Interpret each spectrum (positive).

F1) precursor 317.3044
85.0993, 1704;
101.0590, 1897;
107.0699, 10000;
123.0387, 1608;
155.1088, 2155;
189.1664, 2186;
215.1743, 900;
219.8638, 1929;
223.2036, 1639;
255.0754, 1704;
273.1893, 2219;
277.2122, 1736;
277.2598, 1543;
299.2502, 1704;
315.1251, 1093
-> Composition C19H41O3+; not identified further. A better scan would help confirm this. Some main peaks are unassigned, so the spectrum may be mixed. RT = 7.8 min

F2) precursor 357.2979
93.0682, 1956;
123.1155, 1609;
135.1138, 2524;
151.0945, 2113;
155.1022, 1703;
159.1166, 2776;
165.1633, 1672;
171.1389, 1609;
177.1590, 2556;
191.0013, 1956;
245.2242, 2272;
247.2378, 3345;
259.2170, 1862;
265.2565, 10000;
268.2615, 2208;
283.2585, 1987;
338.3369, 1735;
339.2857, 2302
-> Best ion formula, uncertain: C21H41O4+. Some main peaks are unassigned, so the spectrum may be mixed. RT = 7.5 min

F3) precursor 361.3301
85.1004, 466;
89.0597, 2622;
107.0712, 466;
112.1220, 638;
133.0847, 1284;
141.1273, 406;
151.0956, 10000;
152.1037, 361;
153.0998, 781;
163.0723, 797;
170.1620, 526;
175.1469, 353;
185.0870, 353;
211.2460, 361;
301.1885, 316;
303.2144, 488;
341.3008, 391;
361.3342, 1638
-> Likely formula C21H44O4 ([M+H]+, ion C21H45O4+). A better scan would help confirm this. Estimated probability 0.90. RT = 7.8 min.
Candidates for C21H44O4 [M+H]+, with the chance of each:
- 2-[2-(2-pentadecoxyethoxy)ethoxy]ethanol, CCCCCCCCCCCCCCCOCCOCCOCCO, p=0.31
- other, p=0.69
Peaks:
- m/z 361.3342 C21H45O4+ (precursor)
- m/z 151.0956 C6H15O4+
- m/z 141.1273 C9H17O+
- m/z 85.1004 C6H13+

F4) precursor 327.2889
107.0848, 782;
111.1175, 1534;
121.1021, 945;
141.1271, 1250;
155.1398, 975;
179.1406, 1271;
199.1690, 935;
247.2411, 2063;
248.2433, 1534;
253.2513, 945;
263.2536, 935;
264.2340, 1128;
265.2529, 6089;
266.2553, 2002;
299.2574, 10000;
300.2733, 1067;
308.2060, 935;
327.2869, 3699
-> Likely formula C20H38O3 ([M+H]+, ion C20H39O3+). Estimated probability 0.81. RT = 7.8 min.
Peaks:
- m/z 327.2869 C20H39O3+ (precursor)
- m/z 299.2574 C18H35O3+ (loss of C2H4)
- m/z 265.2529 C18H33O+ (loss of C2H6O2)
- m/z 253.2513 C17H33O+ (loss of C3H6O2)
- m/z 247.2411 C18H31+ (loss of C2H8O3)
- m/z 199.1690 C12H23O2+
- m/z 141.1271 C9H17O+
- m/z 111.1175 C8H15+
- m/z 107.0848 C8H11+

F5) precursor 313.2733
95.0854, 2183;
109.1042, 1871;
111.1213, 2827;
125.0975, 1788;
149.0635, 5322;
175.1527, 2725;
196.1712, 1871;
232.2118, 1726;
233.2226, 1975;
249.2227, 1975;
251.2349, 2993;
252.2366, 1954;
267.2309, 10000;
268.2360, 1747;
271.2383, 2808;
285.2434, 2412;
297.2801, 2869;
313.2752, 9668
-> Best ion formula, uncertain: C19H37O3+. RT = 7.5 min

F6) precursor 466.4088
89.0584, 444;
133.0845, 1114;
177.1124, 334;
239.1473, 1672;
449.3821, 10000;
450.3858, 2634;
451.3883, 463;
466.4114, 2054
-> Best ion formula, uncertain: C25H56NO6+. Another ion of the same compound would help confirm this. Estimated probability 0.86. RT = 7.7 min.
Peaks:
- m/z 466.4114 C25H56NO6+ (precursor)
- m/z 449.3821 C25H53O6+ (loss of NH3)
- m/z 239.1473 C10H23O6+

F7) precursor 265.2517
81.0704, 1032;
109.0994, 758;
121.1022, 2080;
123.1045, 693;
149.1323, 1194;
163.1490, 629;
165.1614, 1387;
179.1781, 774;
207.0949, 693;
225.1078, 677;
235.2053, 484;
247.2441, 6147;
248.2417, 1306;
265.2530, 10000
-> Likely formula C18H32O ([M+H]+, ion C18H33O+). RT = 7.8 min

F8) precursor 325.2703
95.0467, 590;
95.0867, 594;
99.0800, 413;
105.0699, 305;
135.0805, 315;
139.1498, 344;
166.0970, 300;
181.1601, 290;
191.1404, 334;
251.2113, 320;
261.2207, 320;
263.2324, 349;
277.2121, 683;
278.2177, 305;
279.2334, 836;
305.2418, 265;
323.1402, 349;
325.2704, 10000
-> Composition C18H38NaO3+; not identified further. Another ion of the same compound would help confirm this. RT = 7.5 min

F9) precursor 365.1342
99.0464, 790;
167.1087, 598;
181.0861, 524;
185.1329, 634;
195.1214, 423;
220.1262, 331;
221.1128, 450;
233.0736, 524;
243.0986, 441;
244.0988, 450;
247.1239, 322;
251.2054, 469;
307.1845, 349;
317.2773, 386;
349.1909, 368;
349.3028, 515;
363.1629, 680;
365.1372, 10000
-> Best ion formula, uncertain: C20H22NaO5+. A better scan would help confirm this. RT = 7.9 min

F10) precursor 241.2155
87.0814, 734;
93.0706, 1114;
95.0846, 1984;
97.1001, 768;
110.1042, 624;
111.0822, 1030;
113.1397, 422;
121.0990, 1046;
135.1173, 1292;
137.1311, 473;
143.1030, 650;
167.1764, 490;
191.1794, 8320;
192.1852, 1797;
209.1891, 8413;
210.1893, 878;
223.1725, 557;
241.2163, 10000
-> Likely formula C15H28O2 ([M+H]+, ion C15H29O2+). A better scan would help confirm this. Estimated probability 0.90. RT = 7.6 min.
Peaks:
- m/z 241.2163 C15H29O2+ (precursor)
- m/z 209.1891 C14H25O+ (loss of CH4O)
- m/z 191.1794 C14H23+ (loss of CH6O2)
- m/z 97.1001 C7H13+
- m/z 95.0846 C7H11+
- m/z 93.0706 C7H9+

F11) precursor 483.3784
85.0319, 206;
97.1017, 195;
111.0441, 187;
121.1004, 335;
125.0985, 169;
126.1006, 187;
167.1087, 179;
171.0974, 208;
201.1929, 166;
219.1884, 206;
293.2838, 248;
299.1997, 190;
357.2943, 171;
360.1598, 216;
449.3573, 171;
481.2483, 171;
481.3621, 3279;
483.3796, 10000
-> Best ion formula, uncertain: C30H52NaO3+. A better scan would help confirm this. RT = 7.8 min

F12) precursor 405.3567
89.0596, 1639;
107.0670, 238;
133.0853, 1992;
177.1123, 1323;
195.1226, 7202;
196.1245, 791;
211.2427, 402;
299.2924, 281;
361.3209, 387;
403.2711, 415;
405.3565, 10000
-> Tentatively 2-[2-[2-(2-pentadecoxyethoxy)ethoxy]ethoxy]ethanol, CCCCCCCCCCCCCCCOCCOCCOCCOCCO or a related isomer (C23H48O5, [M+H]+). Likely class: Organooxygen compounds. Estimated probability 0.65. RT = 7.8 min.
Candidates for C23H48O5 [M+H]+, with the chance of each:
- 2-[2-[2-(2-pentadecoxyethoxy)ethoxy]ethoxy]ethanol, CCCCCCCCCCCCCCCOCCOCCOCCOCCO, p=0.65
- other, p=0.35
Peaks:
- m/z 405.3565 C23H49O5+ (precursor)
- m/z 211.2427 C15H31+
- m/z 195.1226 C8H19O5+

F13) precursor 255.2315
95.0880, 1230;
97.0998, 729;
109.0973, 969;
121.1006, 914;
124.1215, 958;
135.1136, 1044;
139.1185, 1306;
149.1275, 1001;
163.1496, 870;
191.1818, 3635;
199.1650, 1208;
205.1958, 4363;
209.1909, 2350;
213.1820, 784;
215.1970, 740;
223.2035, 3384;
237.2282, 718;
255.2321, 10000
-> A weak lead: FA 15:1 methyl ester, C16H30O2, [M+H]+. RT = 7.8 min

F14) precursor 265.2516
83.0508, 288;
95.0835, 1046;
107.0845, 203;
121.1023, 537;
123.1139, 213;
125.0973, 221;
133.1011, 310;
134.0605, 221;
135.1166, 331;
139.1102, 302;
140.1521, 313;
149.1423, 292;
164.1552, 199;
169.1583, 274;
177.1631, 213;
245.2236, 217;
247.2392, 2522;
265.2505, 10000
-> Composition C18H33O+; not identified further. RT = 7.8 min

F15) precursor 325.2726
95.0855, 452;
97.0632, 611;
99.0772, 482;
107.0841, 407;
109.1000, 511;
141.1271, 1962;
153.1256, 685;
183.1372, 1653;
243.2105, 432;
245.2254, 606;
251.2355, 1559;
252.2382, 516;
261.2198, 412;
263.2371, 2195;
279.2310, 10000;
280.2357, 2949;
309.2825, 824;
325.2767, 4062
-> A weak lead: FA 18:2;O ethyl ester, C20H36O3, [M+H]+. Estimated probability 0.53. RT = 7.6 min.
Peaks:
- m/z 325.2767 C20H37O3+ (precursor)
- m/z 279.2310 C18H31O2+ (loss of C2H6O)
- m/z 263.2371 C18H31O+ (loss of C2H6O2)
- m/z 261.2198 C18H29O+ (loss of C2H8O2)
- m/z 251.2355 C17H31O+ (loss of C3H6O2)
- m/z 245.2254 C18H29+ (loss of C2H8O3)
- m/z 243.2105 C18H27+ (loss of C2H10O3)
- m/z 183.1372 C11H19O2+
- m/z 141.1271 C9H17O+
- m/z 109.1000 C8H13+
- m/z 95.0855 C7H11+

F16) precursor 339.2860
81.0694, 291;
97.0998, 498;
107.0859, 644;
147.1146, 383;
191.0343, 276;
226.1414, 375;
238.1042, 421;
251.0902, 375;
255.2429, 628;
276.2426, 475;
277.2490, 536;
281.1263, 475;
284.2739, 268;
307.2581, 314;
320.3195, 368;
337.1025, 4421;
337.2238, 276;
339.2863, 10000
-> Composition C19H40NaO3+; not identified further. Another ion of the same compound would help confirm this. RT = 7.8 min

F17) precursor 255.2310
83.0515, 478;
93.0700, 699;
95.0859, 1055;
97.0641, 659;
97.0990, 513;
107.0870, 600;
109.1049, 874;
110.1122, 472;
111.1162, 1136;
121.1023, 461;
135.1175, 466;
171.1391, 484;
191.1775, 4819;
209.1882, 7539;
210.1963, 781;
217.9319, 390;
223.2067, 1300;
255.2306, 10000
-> A weak lead: FA 15:1 methyl ester, C16H30O2, [M+H]+. A better scan would help confirm this. Estimated probability 0.53. RT = 7.8 min.
Peaks:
- m/z 255.2306 C16H31O2+ (precursor)
- m/z 209.1882 C14H25O+ (loss of C2H6O)
- m/z 135.1175 C10H15+
- m/z 111.1162 C8H15+
- m/z 97.0641 C6H9O+
- m/z 95.0859 C7H11+
- m/z 93.0700 C7H9+

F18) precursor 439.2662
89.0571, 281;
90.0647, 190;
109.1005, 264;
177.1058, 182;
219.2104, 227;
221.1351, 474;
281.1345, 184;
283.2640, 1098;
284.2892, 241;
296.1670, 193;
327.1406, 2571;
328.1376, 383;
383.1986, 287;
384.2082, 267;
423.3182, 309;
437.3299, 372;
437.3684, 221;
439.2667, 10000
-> Best ion formula, uncertain: C22H40NaO7+. Estimated probability 0.52. RT = 7.5 min.
Peaks:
- m/z 439.2667 C22H40NaO7+ (precursor)
- m/z 327.1406 C14H24NaO7+
- m/z 283.2640 C18H35O2+
- m/z 281.1345 C13H22NaO5+
- m/z 219.2104 C16H27+
- m/z 109.1005 C8H13+

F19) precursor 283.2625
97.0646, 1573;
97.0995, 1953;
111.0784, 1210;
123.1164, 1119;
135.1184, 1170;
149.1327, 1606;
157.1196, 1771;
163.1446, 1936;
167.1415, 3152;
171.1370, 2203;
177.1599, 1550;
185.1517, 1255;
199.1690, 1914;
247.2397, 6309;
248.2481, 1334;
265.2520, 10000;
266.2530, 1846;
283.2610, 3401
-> Composition C18H35O2+; not identified further. A better scan would help confirm this. RT = 7.7 min

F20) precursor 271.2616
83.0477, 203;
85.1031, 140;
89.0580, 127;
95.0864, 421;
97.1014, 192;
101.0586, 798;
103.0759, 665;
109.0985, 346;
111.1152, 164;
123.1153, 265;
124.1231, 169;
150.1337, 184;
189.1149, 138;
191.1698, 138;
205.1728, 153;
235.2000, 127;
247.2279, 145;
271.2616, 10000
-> Likely formula C17H34O2 ([M+H]+, ion C17H35O2+). RT = 7.9 min

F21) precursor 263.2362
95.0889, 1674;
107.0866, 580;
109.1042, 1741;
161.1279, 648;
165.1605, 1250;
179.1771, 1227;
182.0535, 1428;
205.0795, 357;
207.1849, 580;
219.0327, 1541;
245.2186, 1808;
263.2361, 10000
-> Best ion formula, uncertain: C18H31O+. Possibly formed in the source. RT = 7.5 min

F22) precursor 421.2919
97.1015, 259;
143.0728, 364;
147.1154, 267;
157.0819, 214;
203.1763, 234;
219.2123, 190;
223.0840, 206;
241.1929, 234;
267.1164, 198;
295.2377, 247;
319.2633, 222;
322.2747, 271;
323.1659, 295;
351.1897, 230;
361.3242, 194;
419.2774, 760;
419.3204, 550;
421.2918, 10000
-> Best ion formula, uncertain: C23H42NaO5+. Another ion of the same compound would help confirm this. RT = 7.8 min

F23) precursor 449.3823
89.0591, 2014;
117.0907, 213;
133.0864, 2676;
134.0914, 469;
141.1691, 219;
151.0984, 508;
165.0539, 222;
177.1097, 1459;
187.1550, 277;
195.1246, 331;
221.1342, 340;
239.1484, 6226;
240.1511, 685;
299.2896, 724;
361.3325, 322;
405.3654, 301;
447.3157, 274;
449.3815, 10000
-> Likely formula C25H52O6 ([M+H]+, ion C25H53O6+). A better scan would help confirm this. Estimated probability 0.89. RT = 7.7 min.
Candidates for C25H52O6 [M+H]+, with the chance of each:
- CCCCCCCCCCCCCCCOCCOCCOCCOCCOCCO, p=0.32
- CCCCCCCCOCCOCCOCCOCCOCCOCCCCCCC, p=0.05
- CCCCCCCCCCOCCOCCOCCOCCOCCOCCCCC, p=0.05
- other, p=0.58
Peaks:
- m/z 449.3815 C25H53O6+ (precursor)
- m/z 361.3325 C21H45O4+ (loss of C4H8O2)
- m/z 239.1484 C10H23O6+

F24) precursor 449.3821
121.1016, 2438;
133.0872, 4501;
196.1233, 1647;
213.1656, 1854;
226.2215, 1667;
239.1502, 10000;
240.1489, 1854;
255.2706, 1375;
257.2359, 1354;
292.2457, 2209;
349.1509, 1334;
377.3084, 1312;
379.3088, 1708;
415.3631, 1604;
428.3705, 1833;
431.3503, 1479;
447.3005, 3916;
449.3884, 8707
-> Composition C25H53O6+; not identified further. A better scan would help confirm this. RT = 7.8 min

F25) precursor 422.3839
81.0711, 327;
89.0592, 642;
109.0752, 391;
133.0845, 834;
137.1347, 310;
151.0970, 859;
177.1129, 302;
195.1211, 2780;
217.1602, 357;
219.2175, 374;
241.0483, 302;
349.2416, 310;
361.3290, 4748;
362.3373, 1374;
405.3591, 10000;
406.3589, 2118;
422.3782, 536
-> Best ion formula, uncertain: C23H52NO5+. A better scan would help confirm this. RT = 7.8 min

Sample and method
MS platform: maXis
Run type: blank
Title: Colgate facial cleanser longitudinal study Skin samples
